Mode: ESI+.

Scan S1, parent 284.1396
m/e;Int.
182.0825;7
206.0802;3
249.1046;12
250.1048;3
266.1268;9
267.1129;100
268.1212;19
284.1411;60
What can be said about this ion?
Likely metal adduct ion. (p = 0.69). Eluted at 395 s.

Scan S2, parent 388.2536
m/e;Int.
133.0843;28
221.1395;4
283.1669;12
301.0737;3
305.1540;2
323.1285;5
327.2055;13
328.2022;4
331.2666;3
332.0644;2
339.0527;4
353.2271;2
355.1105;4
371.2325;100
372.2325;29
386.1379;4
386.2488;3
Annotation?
Composition C16H38NO9+; not identified further. This scan alone may not settle the call. Eluted at 400 s.

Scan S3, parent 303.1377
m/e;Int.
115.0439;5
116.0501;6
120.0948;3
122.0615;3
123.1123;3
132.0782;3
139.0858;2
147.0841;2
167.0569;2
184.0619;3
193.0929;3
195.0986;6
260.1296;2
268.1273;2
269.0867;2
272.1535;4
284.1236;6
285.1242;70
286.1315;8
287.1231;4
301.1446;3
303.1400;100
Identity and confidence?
Precursor loses H2O to 285.1242. Candidate ion formulas, none certain: C13H23N2O4S+ (67% of fragment height). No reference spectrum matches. Eluted at 349 s.

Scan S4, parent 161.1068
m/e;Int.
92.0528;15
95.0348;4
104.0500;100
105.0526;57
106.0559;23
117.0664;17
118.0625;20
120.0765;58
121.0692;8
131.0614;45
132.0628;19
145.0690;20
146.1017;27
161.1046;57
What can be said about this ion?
Best ion formula, uncertain: C10H13N2+. This scan alone may not settle the call. Some main peaks are unassigned, so the spectrum may be mixed. Eluted at 397 s.

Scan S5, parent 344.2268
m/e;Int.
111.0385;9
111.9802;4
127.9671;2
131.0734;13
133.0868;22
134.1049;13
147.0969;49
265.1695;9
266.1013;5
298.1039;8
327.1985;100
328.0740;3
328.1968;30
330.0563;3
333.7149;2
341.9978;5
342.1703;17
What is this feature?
Composition C14H34NO8+; not identified further. This scan alone may not settle the call. (p = 0.93). Eluted at 368 s.
Peak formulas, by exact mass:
328.1968 C13H30NO8+ (CH4 lost)
327.1985 C14H31O8+ (NH3 lost)
133.0868 C6H13O3+

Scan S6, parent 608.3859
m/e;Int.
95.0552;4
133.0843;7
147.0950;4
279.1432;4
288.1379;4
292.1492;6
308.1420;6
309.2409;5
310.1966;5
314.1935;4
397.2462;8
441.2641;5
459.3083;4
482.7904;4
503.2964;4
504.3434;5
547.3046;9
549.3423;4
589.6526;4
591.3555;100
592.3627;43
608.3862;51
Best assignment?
Likely HO-PEG13-OH, OCCOCCOCCOCCOCCOCCOCCOCCOCCOCCOCCOCCOCCO (C26H54O14, [M+NH4]+). This scan alone may not settle the call. (p = 0.70). Eluted at 512 s.
Ranked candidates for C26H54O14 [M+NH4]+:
HO-PEG13-OH, OCCOCCOCCOCCOCCOCCOCCOCCOCCOCCOCCOCCOCCO 0.70
something else 0.30
Peak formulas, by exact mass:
608.3862 precursor
591.3555 C26H55O14+ (NH3 lost)
309.2409 C19H33O3+
133.0843 C6H13O3+ (piece *CCOCCOCCO)

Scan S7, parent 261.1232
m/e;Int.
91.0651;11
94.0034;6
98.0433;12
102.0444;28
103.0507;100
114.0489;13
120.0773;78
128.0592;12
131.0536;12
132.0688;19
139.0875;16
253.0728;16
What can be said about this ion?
By mass alone: 139.0875 C7H11N2O+. Formula: undetermined. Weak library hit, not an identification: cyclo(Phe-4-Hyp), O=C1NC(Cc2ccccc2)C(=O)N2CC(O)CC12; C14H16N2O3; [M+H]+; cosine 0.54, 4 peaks. Eluted at 437 s.

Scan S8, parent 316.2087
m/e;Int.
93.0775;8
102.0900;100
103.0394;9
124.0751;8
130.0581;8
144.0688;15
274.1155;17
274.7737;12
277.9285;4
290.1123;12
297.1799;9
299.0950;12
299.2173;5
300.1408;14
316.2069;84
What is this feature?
Best ion formula, uncertain: C16H30NO5+. This scan alone may not settle the call. (p = 0.63). Eluted at 345 s.
Peak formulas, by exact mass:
316.2069 precursor
124.0751 C7H10NO+ (C9H20O4 lost)
103.0394 C4H7O3+
102.0900 C5H12NO+

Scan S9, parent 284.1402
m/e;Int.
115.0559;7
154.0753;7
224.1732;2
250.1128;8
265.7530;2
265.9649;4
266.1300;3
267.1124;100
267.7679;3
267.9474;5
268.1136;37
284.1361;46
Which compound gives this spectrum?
Likely metal adduct ion. (p = 0.69). Eluted at 386 s.

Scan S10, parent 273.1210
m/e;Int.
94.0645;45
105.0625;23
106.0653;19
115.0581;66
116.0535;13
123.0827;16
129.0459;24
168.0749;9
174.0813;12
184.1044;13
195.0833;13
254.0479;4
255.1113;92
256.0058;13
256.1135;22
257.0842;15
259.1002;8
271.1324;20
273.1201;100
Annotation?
Best ion formula, uncertain: C15H17N2O3+. This scan alone may not settle the call. Eluted at 357 s.

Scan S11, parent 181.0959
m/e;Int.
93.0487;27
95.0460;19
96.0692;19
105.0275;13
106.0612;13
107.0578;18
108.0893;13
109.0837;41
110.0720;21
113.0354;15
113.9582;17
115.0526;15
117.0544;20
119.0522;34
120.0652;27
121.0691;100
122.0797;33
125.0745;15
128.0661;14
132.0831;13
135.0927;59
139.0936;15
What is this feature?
Formula: undetermined. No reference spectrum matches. Eluted at 397 s.

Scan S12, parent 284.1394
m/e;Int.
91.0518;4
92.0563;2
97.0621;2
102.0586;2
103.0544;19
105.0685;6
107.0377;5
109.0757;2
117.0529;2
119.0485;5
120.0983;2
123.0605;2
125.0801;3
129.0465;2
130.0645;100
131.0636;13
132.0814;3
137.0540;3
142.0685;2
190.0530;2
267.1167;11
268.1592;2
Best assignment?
[M+H]+ of C16H17N3O2; a weak lead is cyclo(L-Trp-L-Pro), O=C1NC(Cc2c[nH]c3ccccc23)C(=O)N2CCCC12 or something close to it. (p = 0.52). Eluted at 522 s.
Ranked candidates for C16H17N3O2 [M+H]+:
cyclo(L-Trp-L-Pro), O=C1NC(Cc2c[nH]c3ccccc23)C(=O)N2CCCC12 0.39
something else 0.61
Peak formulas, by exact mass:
130.0645 C9H8N+ (C7H10N2O2 lost)
119.0485 C8H7O+ (C8H11N3O lost)
105.0685 C8H9+ (C8H9N3O2 lost)
103.0544 C8H7+ (C8H11N3O2 lost)

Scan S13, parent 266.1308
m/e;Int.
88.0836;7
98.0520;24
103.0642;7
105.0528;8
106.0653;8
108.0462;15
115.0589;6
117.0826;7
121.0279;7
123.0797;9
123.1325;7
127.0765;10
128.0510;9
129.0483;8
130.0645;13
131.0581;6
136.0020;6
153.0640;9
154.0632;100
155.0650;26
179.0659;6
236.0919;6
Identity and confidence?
By mass alone: 127.0765 C7H11O2+, 105.0528 C4H9O3+. Formula: undetermined. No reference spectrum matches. Eluted at 462 s.

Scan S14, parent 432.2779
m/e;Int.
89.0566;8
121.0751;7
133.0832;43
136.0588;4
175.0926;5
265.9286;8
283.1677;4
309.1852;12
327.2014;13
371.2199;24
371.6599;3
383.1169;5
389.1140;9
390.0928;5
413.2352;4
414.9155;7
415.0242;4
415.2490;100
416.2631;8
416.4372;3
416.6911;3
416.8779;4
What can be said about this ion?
[M+NH4]+ of C18H38O10; a weak lead is Nonaethylene glycol, OCCOCCOCCOCCOCCOCCOCCOCCOCCO or something close to it. This scan alone may not settle the call. (p = 0.60). Eluted at 427 s.
Ranked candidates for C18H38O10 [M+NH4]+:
Nonaethylene glycol, OCCOCCOCCOCCOCCOCCOCCOCCOCCO 0.41
something else 0.59
Peak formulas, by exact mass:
415.2490 C18H39O10+ (NH3 lost)
327.2014 C14H31O8+ (C4H11NO2 lost)

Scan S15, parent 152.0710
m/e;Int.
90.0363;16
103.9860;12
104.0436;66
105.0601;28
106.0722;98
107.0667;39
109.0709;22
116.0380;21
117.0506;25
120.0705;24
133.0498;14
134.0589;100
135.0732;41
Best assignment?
Likely formula C8H9NO2 ([M+H]+, ion C8H10NO2+). Some main peaks are unassigned, so the spectrum may be mixed. Eluted at 516 s.

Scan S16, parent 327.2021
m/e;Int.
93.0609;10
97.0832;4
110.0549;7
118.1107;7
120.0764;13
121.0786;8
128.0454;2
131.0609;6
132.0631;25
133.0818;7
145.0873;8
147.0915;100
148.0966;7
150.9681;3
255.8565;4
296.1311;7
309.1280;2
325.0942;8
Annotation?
Best ion formula, uncertain: C14H31O8+. Another ion of the same compound would help confirm this. Some main peaks are unassigned, so the spectrum may be mixed. Eluted at 368 s.

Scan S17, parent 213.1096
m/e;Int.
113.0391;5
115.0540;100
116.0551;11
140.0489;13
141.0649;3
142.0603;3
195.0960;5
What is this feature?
Candidate ion formulas, none certain: C9H18NaO4+ (63% of fragment height). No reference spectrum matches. Eluted at 427 s.

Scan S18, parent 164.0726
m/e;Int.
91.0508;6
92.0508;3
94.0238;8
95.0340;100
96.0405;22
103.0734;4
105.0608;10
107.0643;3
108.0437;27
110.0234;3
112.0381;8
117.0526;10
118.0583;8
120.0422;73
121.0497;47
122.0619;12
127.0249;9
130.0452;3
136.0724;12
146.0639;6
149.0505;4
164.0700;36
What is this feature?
Likely formula C9H9NO2 ([M+H]+, ion C9H10NO2+). Eluted at 422 s.

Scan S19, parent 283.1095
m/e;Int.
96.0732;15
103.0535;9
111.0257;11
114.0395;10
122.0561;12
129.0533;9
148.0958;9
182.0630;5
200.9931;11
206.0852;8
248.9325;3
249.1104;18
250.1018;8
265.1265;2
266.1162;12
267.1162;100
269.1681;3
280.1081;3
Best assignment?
By mass alone: 148.0958 C6H14NO3+. Candidate ion formulas, none certain: C14H20O4P+ (46% of fragment height). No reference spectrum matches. Eluted at 407 s.

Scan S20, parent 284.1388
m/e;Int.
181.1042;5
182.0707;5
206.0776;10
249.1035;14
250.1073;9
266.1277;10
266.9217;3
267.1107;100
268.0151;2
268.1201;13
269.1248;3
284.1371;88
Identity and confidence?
Likely metal adduct ion. (p = 0.69). Eluted at 387 s.

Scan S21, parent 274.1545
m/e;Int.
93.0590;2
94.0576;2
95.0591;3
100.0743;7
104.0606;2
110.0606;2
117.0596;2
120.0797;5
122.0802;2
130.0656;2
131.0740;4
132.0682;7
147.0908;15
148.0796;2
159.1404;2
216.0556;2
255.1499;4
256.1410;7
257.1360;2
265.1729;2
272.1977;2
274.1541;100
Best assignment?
Precursor loses H2O to 256.1410. Candidate ion formulas, none certain: C15H20N3O2+ (60% of fragment height). Top candidate: [M+H]+ of C15H19N3O2. If C15H20N3O2+: main product ions: 256.1410 C15H18N3O+, 147.0908 C9H11N2+, 130.0656 C9H8N+, 120.0797 C8H10N+, 110.0606 C6H8NO+, 100.0743 C5H10NO+, 95.0591 C5H7N2+. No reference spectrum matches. Eluted at 409 s.

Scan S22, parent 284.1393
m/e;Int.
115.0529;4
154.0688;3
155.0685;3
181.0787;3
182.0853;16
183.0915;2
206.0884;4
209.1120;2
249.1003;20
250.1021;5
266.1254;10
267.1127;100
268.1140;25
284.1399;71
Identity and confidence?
Likely metal adduct ion. (p = 0.69). Eluted at 392 s.

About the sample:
Organism: Bacteria (unidentified marine isolate)
Instrument: micrOTOF-Q II
Method: C18 reverse phase, ESI positive, micrOTOF-Q II
Material: bacterial culture extract
Insecticidal activity class: C
Extract: ethyl acetate
Medium: A1 liquid medium
Project: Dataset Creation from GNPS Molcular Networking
Tags: Marine, Bacteria
